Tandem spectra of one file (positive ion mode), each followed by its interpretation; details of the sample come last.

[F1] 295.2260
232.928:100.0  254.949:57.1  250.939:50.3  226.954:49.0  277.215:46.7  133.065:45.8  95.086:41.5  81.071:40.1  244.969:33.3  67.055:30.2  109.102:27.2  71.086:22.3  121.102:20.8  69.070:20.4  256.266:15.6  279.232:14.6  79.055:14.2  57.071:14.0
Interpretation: Neutral losses: H2O to 277.215. Low-mass fragments fit 121.102 C9H13+, 95.086 C7H11+, 81.071 C6H9+, 79.055 C6H7+, 71.086 C5H11+, 69.070 C5H9+, 67.055 C5H7+, 57.071 C4H9+. It comes off at 4.4 min.

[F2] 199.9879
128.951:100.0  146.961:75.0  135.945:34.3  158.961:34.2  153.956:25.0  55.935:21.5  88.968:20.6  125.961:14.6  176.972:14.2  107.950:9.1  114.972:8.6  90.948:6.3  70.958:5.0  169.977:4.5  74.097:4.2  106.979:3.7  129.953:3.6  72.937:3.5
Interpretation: Reads as inorganic or metal-containing ion. (p = 0.80). It comes off at 4.4 min.

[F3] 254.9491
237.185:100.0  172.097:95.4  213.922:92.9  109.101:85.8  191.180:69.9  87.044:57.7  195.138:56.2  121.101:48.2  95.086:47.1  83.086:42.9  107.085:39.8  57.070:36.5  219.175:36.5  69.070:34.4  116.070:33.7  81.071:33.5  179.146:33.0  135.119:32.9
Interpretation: Reads as inorganic or metal-containing ion. A better scan would help confirm this. (p = 0.78). It comes off at 4.4 min.

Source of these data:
Source: Homo sapiens
Instrument: Q Exactive
Preparation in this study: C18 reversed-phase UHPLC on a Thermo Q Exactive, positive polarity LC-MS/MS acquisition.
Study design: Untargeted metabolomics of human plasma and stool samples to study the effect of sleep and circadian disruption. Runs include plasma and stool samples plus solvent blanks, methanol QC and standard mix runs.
Method: C18 RP-UHPLC, positive mode, Q Exactive
Material: blood plasma
Dataset: ONR HumanStudy
Accession: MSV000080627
